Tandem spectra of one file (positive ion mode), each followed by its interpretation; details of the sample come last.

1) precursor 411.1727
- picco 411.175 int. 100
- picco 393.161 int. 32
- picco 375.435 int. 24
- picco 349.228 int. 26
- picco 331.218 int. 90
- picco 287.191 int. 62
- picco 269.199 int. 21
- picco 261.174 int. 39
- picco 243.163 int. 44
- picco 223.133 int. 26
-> Formula candidates: C23H27N2O3S+, score 0.31. Mass differences fit H2O to 393.161, SO3 to 331.218. Retention 360 s.

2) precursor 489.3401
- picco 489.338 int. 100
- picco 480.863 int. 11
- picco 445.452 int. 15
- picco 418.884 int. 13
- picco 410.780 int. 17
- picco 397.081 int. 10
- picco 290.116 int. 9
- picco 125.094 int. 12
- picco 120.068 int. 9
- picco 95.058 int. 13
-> Tentative composition C26H49O8+. Another ion of the same compound would help confirm this. Retention 341 s.

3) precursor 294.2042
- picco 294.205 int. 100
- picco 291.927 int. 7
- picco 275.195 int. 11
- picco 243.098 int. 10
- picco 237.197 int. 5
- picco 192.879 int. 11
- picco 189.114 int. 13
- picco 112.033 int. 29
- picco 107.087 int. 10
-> The ion is C15H29NNaO3+. Another ion of the same compound would help confirm this. Retention 345 s.

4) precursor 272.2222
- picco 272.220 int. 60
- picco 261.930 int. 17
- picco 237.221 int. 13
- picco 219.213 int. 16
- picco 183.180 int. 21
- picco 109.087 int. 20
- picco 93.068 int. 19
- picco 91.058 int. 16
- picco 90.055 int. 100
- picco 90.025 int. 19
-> Ion C15H30NO3+, likely [M+H]+ of C15H29NO3; structure open. Class: Carboxylic acids and derivatives. Retention 343 s.
Peak formulas, by exact mass: 90.055 C3H8NO2+ | 93.068 C7H9+ | 272.220 precursor

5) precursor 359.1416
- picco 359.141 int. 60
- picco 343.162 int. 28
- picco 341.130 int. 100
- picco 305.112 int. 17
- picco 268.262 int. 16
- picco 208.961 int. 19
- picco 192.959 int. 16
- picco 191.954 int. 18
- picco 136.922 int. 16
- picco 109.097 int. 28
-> Mass differences fit H2O to 341.130, 3 H2O to 305.112. Retention 326 s.

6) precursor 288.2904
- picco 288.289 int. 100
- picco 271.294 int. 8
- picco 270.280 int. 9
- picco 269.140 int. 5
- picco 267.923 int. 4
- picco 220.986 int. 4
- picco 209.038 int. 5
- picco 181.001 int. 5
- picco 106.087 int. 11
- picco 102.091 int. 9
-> The ion is C17H38NO2+. Retention 296 s.

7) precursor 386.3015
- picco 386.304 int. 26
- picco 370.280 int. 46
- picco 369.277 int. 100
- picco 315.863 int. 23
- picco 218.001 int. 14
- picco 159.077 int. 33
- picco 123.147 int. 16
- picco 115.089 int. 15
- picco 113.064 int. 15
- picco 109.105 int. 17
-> The ion is C20H40N3O4+. This scan alone may not settle the call. Retention 335 s.

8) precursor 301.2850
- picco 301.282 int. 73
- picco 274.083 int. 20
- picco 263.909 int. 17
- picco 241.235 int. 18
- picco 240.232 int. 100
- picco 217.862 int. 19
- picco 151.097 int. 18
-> Tentative composition C17H37N2O2+. Retention 283 s.
Candidates for C17H36N2O2 [M+H]+, with the chance of each: lauramidopropyl dimethylamine oxide, CCCCCCCCCCCC(=O)NCCC[N+](C)(C)[O-]: 0.46 | other: 0.54
Peak formulas, by exact mass: 240.232 C15H30NO+ loss of C2H7NO | 301.282 precursor

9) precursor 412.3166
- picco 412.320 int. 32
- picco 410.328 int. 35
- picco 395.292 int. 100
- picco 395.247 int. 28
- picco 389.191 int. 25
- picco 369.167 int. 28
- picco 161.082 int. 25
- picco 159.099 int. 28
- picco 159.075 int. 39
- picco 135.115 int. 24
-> The ion is C22H42N3O4+. This scan alone may not settle the call. Retention 350 s.

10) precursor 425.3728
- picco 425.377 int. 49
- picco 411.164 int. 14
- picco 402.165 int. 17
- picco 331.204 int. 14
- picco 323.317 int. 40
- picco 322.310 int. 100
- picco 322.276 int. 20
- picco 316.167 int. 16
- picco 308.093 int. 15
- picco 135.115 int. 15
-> Tentative composition C25H49N2O3+. Retention 364 s.

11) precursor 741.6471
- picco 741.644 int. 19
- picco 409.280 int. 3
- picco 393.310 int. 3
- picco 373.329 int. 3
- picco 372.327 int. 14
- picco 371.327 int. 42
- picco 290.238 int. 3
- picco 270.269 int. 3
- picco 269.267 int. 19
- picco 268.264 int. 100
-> Tentative composition C42H85N4O6+. Retention 314 s.
Candidates for C21H42N2O3 [2M+H]+, with the chance of each: Myristamidopropyl betaine, CCCCCCCCCCCCCC(=O)NCCC[N+](C)(C)CC(=O)[O-]: 0.30 | other: 0.70
Peak formulas, by exact mass: 268.264 C17H34NO+ | 372.327 C25H42NO+ | 741.644 precursor

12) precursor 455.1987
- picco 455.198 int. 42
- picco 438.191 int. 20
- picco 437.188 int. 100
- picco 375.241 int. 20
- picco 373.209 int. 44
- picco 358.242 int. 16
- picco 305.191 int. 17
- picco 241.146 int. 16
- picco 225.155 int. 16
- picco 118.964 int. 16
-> Mass differences fit H2O to 437.188, SO3 to 375.241. Retention 369 s.

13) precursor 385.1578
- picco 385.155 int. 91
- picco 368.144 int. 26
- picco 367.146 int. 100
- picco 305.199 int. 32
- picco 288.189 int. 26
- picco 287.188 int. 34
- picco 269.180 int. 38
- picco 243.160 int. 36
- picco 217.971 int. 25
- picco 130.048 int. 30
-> Mass differences fit H2O to 367.146, SO3 to 305.199. Retention 350 s.

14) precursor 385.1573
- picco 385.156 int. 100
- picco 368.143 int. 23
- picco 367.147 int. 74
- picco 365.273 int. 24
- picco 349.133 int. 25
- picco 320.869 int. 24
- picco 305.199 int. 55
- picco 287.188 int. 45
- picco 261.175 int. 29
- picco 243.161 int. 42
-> Mass differences fit H2O to 367.147, SO3 to 305.199. Retention 353 s.

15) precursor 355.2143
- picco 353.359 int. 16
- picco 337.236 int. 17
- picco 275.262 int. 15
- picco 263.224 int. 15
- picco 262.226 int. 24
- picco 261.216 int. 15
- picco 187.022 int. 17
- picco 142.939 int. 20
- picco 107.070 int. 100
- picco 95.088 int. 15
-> Tentative composition C16H35O6S+. This scan alone may not settle the call. Much of the strong signal is not assigned to this ion. Retention 359 s.

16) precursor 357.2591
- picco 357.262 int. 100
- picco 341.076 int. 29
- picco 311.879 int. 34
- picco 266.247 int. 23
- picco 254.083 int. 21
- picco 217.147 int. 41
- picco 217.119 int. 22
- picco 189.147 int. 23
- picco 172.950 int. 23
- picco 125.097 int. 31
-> Tentative composition C18H38NaO5+. Another ion of the same compound would help confirm this. Much of the strong signal is not assigned to this ion. Retention 345 s.

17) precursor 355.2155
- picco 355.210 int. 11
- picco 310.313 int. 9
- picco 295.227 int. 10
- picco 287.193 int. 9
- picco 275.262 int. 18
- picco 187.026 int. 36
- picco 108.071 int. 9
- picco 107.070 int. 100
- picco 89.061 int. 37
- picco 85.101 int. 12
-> [M+H]+ of C16H34O6S; probably 2-(2-dodecoxyethoxy)ethyl hydrogen sulfate, CCCCCCCCCCCCOCCOCCOS(=O)(=O)O or a near isomer. Class: Organic sulfuric acids and derivatives. This scan alone may not settle the call. Retention 363 s.
Candidates for C16H34O6S [M+H]+, with the chance of each: 2-(2-dodecoxyethoxy)ethyl hydrogen sulfate, CCCCCCCCCCCCOCCOCCOS(=O)(=O)O: 0.71 | other: 0.29
Peak formulas, by exact mass: 85.101 C6H13+ | 89.061 C4H9O2+ | 107.070 C4H11O3+ | 187.026 C4H11O6S+

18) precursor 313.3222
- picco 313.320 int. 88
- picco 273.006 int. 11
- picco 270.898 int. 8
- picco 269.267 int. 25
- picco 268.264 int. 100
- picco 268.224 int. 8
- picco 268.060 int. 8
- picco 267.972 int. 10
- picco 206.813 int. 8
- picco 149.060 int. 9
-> Ion C19H41N2O+, likely [M+H]+ of C19H40N2O; structure open. This scan alone may not settle the call. Retention 317 s.
Candidates for C19H40N2O [M+H]+, with the chance of each: N-[3-(dimethylamino)propyl]tetradecanamide, CCCCCCCCCCCCCC(=O)NCCCN(C)C: 0.11 | other: 0.89
Peak formulas, by exact mass: 268.264 C17H34NO+ loss of C2H7N | 313.320 precursor

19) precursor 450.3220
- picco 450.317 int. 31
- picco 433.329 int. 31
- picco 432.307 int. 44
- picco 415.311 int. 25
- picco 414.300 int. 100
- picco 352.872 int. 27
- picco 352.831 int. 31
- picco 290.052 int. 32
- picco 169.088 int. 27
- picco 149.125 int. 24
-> Tentative composition C26H44NO5+. Much of the strong signal is not assigned to this ion. Retention 291 s.

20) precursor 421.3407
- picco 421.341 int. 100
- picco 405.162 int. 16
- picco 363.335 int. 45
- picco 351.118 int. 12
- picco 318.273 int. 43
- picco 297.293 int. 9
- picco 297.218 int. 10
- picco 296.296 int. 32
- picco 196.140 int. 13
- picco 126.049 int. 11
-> The ion is C23H46N2NaO3+. Another ion of the same compound would help confirm this. Retention 349 s.

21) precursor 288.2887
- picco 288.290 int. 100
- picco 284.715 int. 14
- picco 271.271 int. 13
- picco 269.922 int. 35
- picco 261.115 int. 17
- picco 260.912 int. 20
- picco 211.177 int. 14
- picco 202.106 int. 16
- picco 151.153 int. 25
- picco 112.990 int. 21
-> Tentative composition C17H38NO2+. This scan alone may not settle the call. Much of the strong signal is not assigned to this ion. Retention 291 s.

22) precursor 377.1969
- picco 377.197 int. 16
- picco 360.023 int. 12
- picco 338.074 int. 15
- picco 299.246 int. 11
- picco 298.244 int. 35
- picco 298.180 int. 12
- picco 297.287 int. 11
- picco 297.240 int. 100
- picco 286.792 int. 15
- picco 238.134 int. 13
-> Tentative composition C16H34NaO6S+. Retention 363 s.

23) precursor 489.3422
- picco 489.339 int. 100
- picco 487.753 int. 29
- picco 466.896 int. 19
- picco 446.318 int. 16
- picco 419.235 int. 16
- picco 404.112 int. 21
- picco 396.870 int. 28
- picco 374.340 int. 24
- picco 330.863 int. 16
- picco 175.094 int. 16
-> Tentative composition C26H49O8+. Another ion of the same compound would help confirm this. Much of the strong signal is not assigned to this ion. Retention 339 s.

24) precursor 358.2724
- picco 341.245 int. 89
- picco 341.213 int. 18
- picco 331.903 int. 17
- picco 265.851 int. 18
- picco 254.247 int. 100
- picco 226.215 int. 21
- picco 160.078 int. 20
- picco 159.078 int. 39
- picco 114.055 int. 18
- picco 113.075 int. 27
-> Ion C18H36N3O4+, likely [M+H]+ of C18H35N3O4; structure open. Retention 295 s.
Peak formulas, by exact mass: 114.055 C5H8NO2+ | 159.078 C6H11N2O3+ | 226.215 C14H28NO+ | 254.247 C16H32NO+ | 341.245 C18H33N2O4+ loss of NH3

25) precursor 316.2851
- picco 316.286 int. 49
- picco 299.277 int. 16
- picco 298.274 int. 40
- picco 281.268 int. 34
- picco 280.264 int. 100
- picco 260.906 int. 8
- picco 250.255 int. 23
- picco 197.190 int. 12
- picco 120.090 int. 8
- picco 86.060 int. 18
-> Tentative composition C18H38NO3+. Retention 291 s.
Peak formulas, by exact mass: 86.060 C4H8NO+ | 197.190 C13H25O+ | 250.255 C17H32N+ loss of CH6O3 | 280.264 C18H34NO+ loss of 2 H2O | 298.274 C18H36NO2+ loss of H2O | 316.286 precursor

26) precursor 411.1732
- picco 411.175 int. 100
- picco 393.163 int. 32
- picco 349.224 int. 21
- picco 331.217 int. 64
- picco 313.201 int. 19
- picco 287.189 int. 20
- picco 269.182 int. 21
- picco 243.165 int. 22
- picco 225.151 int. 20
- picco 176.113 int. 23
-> Mass differences fit H2O to 393.163, SO3 to 331.217. Retention 361 s.

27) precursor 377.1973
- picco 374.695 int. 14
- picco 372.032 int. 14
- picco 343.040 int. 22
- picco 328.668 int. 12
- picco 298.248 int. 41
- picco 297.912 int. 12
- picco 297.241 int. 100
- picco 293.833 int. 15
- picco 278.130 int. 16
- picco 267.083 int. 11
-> The ion is C16H34NaO6S+. This scan alone may not settle the call. Retention 361 s.

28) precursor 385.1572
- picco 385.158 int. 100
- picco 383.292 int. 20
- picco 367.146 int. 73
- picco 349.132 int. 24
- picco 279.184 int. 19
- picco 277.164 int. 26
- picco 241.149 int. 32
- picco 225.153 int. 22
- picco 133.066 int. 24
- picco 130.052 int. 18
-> Mass differences fit H2O to 367.146. Retention 354 s.

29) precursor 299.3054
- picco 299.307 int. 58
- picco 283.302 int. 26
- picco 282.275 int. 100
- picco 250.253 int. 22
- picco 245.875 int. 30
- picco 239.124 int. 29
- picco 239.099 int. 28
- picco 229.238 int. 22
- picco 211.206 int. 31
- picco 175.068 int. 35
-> Tentative composition C18H39N2O+. This scan alone may not settle the call. Retention 311 s.

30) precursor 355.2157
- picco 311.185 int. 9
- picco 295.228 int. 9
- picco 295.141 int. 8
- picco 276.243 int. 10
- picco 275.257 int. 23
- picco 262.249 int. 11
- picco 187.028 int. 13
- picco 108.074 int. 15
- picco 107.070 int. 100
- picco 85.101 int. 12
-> [M+H]+ of C16H34O6S; probably 2-(2-dodecoxyethoxy)ethyl hydrogen sulfate, CCCCCCCCCCCCOCCOCCOS(=O)(=O)O or a near isomer. Class: Organic sulfuric acids and derivatives. This scan alone may not settle the call. Retention 364 s.
Candidates for C16H34O6S [M+H]+, with the chance of each: 2-(2-dodecoxyethoxy)ethyl hydrogen sulfate, CCCCCCCCCCCCOCCOCCOS(=O)(=O)O: 0.70 | other: 0.30
Peak formulas, by exact mass: 85.101 C6H13+ | 107.070 C4H11O3+ | 187.028 C4H11O6S+ | 275.257 C16H35O3+ loss of SO3 | 311.185 C14H31O5S+ loss of C2H4O

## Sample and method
Species: Homo sapiens
MS platform: maXis
Study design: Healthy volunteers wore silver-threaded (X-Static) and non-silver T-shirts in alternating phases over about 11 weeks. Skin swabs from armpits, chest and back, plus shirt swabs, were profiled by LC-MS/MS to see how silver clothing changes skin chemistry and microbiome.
Preparation in this study: Swabs extracted in 50:50 ethanol-water, dried and resuspended with internal standards; UPLC C18 reverse phase, Maxis Impact II QTOF, positive ESI, data-dependent MS/MS.
Material: skin swab, armpit
Clinical group: healthy
Method: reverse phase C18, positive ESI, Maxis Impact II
Time: Week 7
Data set: Lululemon clothes study
